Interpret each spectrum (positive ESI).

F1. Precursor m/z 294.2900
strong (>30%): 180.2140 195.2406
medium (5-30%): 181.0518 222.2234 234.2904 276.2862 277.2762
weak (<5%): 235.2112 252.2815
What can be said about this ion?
Ion formula C18H36N3+; adduct and structure open. A better scan would help confirm this. Some main peaks are unassigned, so the spectrum may be mixed. Eluted at 83.3 min.

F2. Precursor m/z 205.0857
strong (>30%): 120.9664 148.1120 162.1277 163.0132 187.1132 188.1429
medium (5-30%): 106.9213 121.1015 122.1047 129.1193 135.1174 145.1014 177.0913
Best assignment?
Best ion formula, uncertain: C12H13O3+. This spectrum alone may not be enough to confirm it. Eluted at 83.4 min.

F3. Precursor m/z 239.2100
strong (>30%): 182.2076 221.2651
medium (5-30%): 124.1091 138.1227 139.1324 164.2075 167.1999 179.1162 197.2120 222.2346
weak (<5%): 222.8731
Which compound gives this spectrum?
Ion formula C14H27N2O+; adduct and structure open. A better scan would help confirm this. Some main peaks are unassigned, so the spectrum may be mixed. Eluted at 83.4 min.

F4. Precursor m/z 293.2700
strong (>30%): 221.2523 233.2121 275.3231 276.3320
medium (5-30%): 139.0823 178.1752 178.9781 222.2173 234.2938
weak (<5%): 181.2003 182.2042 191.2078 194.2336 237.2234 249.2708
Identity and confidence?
Ion formula C17H33N4+; adduct and structure open. A better scan would help confirm this. Some main peaks are unassigned, so the spectrum may be mixed. Eluted at 83.4 min.

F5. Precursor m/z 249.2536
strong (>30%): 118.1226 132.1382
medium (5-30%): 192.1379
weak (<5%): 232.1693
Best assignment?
Low-mass fragments fit 132.1382 C7H18NO+, 118.1226 C6H16NO+. No formula scored well. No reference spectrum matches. Eluted at 83.7 min.

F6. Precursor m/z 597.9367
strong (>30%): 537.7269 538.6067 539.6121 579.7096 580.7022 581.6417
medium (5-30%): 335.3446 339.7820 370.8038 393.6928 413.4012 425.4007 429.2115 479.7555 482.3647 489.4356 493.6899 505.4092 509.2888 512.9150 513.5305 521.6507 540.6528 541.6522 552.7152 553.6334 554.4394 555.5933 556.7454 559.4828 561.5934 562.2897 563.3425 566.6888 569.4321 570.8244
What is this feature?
Likely inorganic or metal-containing ion. Eluted at 83.7 min.

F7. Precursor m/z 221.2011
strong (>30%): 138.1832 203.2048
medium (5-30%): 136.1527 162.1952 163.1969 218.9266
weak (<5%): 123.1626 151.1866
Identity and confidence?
Best ion formula, uncertain: C14H25N2+. Another ion of the same compound would help confirm this. Some main peaks are unassigned, so the spectrum may be mixed. Eluted at 83.8 min.

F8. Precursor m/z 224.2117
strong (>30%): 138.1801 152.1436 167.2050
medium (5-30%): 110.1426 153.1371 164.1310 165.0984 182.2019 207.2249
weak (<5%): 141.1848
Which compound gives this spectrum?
Likely formula C13H25N3 ([M+H]+, ion C13H26N3+). A better scan would help confirm this. Eluted at 83.9 min.
Peaks: 152.1436 = C10H18N+ (C3H8N2 lost) | 164.1310 = C10H16N2+•

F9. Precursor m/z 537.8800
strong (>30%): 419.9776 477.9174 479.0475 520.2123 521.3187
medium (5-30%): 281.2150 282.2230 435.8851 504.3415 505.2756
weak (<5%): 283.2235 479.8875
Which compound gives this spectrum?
Likely inorganic or metal-containing ion. A better scan would help confirm this. Eluted at 83.9 min.

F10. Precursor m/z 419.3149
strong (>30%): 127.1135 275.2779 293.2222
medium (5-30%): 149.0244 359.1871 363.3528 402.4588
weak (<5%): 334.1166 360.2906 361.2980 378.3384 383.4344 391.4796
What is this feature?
Best ion formula, uncertain: C26H43O4+. Some main peaks are unassigned, so the spectrum may be mixed. Eluted at 84.0 min.

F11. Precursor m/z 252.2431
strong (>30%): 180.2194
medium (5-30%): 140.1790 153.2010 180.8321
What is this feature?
Ion formula C15H30N3+; adduct and structure open. A better scan would help confirm this. Some main peaks are unassigned, so the spectrum may be mixed. Eluted at 84.0 min.

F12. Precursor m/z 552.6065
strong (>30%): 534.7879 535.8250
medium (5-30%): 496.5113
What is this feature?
Best ion formula, uncertain: C37H78NO+. Eluted at 84.1 min.

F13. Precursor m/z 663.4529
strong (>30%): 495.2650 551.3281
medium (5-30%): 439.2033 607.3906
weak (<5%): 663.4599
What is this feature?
[M+H]+ of C42H63O4P, probably Tris(2,4-di-tert-butylphenyl)phosphate, CC(C)(C)c1ccc(OP(=O)(Oc2ccc(C(C)(C)C)cc2C(C)(C)C)Oc2ccc(C(C)(C)C)cc2C(C)(C)C)c(C(C)(C)C)c1. Class: Organic phosphoric acids and derivatives. Eluted at 84.1 min.
Peaks: 439.2033 = C26H32O4P+ | 495.2650 = C30H40O4P+ | 551.3281 = C34H48O4P+ | 607.3906 = C38H56O4P+ (C4H8 lost) | 663.4599 = C42H64O4P+ precursor
Structure candidates for C42H63O4P [M+H]+, most likely first: Tris(2,4-di-tert-butylphenyl)phosphate, CC(C)(C)c1ccc(OP(=O)(Oc2ccc(C(C)(C)C)cc2C(C)(C)C)Oc2ccc(C(C)(C)C)cc2C(C)(C)C)c(C(C)(C)C)c1 (0.80) | tris(3,5-ditert-butylphenyl) phosphate, CC(C)(C)c1cc(OP(=O)(Oc2cc(C(C)(C)C)cc(C(C)(C)C)c2)Oc2cc(C(C)(C)C)cc(C(C)(C)C)c2)cc(C(C)(C)C)c1 (0.04) | none of these (0.16)

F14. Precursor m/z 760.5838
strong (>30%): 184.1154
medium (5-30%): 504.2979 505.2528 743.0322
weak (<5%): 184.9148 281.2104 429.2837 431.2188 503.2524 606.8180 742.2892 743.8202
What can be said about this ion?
Best ion formula, uncertain: C42H83NO8P+. A better scan would help confirm this. Some main peaks are unassigned, so the spectrum may be mixed. Eluted at 84.1 min.

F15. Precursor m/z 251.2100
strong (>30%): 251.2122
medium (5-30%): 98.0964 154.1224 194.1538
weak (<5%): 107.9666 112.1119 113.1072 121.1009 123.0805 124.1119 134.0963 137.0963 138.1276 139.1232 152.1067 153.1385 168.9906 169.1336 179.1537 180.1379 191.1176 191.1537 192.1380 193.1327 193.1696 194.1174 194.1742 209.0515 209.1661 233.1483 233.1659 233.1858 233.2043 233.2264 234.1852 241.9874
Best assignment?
Ranked ion formulas (unconfirmed): C15H27N2O+, score 0.66. The first would be C15H26N2O as [M+H]+. Under C15H27N2O+: fragments: 234.1852 C15H24NO+, 194.1538 C12H20NO+, 193.1696 C12H21N2+, 193.1327 C11H17N2O+, 192.1380 C12H18NO+, 191.1537 C12H19N2+, 180.1379 C11H18NO+, 179.1537 C11H19N2+, 169.1336 C9H17N2O+, 154.1224 C9H16NO+, 153.1385 C9H17N2+, 152.1067 C9H14NO+, 139.1232 C8H15N2+, 138.1276 C9H16N+, 137.0963 C9H13O+, 134.0963 C9H12N+, 124.1119 C8H14N+, 123.0805 C8H11O+, 121.1009 C9H13+, 113.1072 C6H13N2+, 112.1119 C7H14N+, 98.0964 C6H12N+. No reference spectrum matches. Eluted at 84.2 min.

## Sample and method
Organism: Homo sapiens
Acquired on: LTQ Orbitrap Velos
Method: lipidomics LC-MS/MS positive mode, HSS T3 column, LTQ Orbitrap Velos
Treatment: icMERS-CoV infection
Material: primary human airway epithelial cells
Time: 0 h
Data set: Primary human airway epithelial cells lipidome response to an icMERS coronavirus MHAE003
